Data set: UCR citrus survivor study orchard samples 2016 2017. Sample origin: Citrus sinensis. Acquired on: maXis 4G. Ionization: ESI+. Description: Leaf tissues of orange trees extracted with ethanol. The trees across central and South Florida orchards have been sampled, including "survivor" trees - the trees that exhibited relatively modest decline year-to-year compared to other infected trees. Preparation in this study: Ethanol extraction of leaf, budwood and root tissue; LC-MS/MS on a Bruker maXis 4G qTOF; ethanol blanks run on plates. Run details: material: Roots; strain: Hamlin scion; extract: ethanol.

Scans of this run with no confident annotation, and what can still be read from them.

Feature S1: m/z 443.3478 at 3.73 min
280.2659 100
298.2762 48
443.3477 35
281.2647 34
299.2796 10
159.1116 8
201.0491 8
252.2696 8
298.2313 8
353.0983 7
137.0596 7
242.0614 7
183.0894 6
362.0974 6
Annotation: C24H47N2O5+; most likely C24H46N2O5 as [M+H]+. No structure assigned.

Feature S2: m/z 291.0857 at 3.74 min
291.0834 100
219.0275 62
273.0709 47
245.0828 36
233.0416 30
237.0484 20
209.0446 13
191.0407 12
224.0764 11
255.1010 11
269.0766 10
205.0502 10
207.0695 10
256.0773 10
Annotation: Ion formula probably C15H15O6+.

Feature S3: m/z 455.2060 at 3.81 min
455.2065 100 C26H31O7+ precursor
409.2007 48 C25H29O5+ (loss of CH2O2)
391.1902 17 C25H27O4+ (loss of CH2O2 + H2O)
410.2112 12
437.1971 9 C26H29O6+ (loss of H2O)
161.0598 8 C10H9O2+
215.1047 7 C14H15O2+
411.2232 6
243.0985 6
105.0693 5 C8H9+
275.1079 5 C19H15O2+
213.0870 5
311.1626 5 C20H23O3+
381.2036 5 C24H29O4+ (loss of C2H2O3)
Annotation: Ion formula probably C26H31O7+.

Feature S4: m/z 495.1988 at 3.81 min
495.1999 100 C26H32NaO8+ precursor
245.0808 49 C14H13O4+
477.1853 35 C26H30NaO7+ (loss of H2O)
451.2068 34 C25H32NaO6+ (loss of CO2)
452.2143 18
399.1819 12 C23H27O6+ (loss of C3H5NaO2)
493.1478 11
493.1270 11
253.1244 10
237.1277 10 C17H17O+
381.1809 10
417.1161 10
322.0444 9
433.1972 9 C25H30NaO5+ (loss of CH2O3)
Annotation: Ion formula probably C26H32NaO8+.

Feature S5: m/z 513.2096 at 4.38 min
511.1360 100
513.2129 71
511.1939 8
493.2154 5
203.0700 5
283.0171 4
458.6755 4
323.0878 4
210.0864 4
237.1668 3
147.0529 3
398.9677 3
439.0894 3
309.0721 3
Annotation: Ion formula probably C26H34NaO9+. A better scan would help confirm this. Some main peaks are unassigned, so the spectrum may be mixed.

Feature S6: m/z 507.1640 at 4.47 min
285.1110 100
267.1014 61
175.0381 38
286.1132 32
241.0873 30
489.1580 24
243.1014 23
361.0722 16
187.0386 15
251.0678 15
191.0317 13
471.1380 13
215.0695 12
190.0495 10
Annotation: Tentative formulas, best first: C20H31N2O11S+ (score 0.16, explains 88%). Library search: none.

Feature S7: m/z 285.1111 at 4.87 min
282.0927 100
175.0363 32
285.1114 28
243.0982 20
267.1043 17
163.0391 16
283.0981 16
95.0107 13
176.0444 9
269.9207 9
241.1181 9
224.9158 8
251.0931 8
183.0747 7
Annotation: Ion formula probably C17H17O4+. A better scan would help confirm this. Some main peaks are unassigned, so the spectrum may be mixed.

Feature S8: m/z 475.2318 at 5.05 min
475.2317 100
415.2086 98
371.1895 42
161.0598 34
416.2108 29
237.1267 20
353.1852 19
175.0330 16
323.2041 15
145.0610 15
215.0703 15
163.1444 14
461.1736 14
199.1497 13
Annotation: Neutral losses: C2H4O2 to 415.2086. No confident formula. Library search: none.

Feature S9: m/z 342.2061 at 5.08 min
342.2059 100 C21H28NO3+ precursor
180.0660 74 C9H10NO3+
121.0281 27 C7H5O2+
164.0702 18 C9H10NO2+
86.0222 11 C3H4NO2+
161.1295 10
281.0790 8
181.0686 8
180.0262 7
133.1023 6
107.0477 5 C7H7O+
122.0312 5
236.8772 5
340.1217 5
Annotation: Ion formula probably C21H28NO3+.

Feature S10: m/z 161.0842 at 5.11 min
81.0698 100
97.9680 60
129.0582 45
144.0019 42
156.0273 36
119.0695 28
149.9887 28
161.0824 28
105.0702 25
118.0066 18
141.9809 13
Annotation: Neutral losses: CH4O to 129.0582. Small ions: 105.0702 C8H9+, 81.0698 C6H9+. No confident formula. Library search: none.

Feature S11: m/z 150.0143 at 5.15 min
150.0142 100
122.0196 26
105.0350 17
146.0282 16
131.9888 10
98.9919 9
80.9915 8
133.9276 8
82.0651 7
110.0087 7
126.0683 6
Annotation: Neutral losses: CO to 122.0196. No confident formula. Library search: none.

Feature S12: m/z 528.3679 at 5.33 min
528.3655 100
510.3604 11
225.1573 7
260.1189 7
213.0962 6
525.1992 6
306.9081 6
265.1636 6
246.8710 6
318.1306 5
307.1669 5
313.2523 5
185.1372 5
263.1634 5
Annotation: Ion formula probably C32H50NO5+.

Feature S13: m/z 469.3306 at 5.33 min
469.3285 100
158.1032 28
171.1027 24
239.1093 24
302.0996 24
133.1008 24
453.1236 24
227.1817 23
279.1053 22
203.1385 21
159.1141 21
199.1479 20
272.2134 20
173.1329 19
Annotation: Ion formula probably C30H45O4+. Some main peaks are unassigned, so the spectrum may be mixed.

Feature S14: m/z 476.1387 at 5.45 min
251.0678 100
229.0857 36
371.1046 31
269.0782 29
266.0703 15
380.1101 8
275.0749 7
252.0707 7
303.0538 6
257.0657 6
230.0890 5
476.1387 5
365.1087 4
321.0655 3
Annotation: Tentative formulas, best first: C23H26NO8S+ (score 0.09, explains 96%). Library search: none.

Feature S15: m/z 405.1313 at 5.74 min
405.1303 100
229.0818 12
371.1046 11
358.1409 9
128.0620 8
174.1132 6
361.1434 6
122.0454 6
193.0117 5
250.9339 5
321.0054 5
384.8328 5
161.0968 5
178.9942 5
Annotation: Composition C22H22NaO6+; not identified further. Another ion of the same compound would help confirm this.

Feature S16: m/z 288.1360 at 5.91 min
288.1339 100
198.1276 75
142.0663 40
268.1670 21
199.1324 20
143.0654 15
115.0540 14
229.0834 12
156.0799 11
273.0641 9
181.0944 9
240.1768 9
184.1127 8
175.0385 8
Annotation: Ion formula probably C18H19NNaO+. Another ion of the same compound would help confirm this.

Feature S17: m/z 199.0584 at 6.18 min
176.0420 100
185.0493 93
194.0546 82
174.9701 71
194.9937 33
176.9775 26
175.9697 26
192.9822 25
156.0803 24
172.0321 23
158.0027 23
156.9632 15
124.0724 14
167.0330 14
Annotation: Neutral losses: CH4O to 167.0330. No confident formula. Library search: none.

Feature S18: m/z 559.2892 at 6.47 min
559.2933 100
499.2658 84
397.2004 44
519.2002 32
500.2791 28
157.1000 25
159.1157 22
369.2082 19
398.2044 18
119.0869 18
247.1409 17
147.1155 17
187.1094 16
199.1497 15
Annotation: Neutral losses: C2H4O2 to 499.2658. No confident formula. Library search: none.

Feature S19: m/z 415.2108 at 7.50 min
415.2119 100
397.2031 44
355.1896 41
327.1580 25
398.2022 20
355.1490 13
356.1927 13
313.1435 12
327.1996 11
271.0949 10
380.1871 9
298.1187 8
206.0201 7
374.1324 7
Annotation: Composition C24H31O6+; not identified further. A better scan would help confirm this.

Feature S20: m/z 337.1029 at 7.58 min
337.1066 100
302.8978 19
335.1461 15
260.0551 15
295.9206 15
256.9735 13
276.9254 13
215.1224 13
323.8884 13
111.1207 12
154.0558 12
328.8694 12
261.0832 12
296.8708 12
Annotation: Ion formula probably C18H18NaO5+. Another ion of the same compound would help confirm this. Some main peaks are unassigned, so the spectrum may be mixed.

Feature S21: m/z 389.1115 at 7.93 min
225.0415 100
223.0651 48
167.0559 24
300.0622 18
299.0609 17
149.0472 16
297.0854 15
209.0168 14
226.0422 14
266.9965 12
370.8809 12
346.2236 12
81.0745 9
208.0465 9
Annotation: Ion formula probably C20H16F3N2O3+.

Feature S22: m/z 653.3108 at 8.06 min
327.1598 100 C20H23O4+
328.1598 23
271.0945 16 C16H15O4+
297.1104 11 C18H17O4+
285.1095 7 C17H17O4+
239.0650 4
272.1018 3
329.1626 3
Annotation: Ion formula probably C40H45O8+. Another ion of the same compound would help confirm this.

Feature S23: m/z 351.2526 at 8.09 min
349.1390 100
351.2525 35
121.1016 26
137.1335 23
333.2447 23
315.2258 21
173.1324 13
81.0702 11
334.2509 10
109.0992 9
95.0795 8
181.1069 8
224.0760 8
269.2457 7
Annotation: C21H35O4+; most likely C21H34O4 as [M+H]+. No structure assigned.

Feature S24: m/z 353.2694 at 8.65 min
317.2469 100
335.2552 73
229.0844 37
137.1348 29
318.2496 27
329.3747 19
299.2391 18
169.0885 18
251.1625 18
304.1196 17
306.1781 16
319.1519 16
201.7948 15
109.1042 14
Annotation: Ion formula probably C21H37O4+. Some main peaks are unassigned, so the spectrum may be mixed.

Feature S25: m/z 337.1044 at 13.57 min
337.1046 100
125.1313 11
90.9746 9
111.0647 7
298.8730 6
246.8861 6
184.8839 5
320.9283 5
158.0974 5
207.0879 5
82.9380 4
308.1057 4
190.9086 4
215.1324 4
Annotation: Small ions: 125.1313 C9H17+, 111.0647 C4H7N4+. No confident formula. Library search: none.

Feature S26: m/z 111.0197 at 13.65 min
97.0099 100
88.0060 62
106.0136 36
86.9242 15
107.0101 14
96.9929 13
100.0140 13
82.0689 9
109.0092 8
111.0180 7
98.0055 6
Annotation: Ion formula probably C2H8O3P+. A better scan would help confirm this. Some main peaks are unassigned, so the spectrum may be mixed.

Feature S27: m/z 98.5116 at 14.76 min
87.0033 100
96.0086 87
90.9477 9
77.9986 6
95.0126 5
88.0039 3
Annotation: No confident formula. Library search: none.

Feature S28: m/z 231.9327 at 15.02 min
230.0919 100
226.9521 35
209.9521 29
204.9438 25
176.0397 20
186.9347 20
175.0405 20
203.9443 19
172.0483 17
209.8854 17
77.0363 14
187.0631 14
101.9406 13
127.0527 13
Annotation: No confident formula. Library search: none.
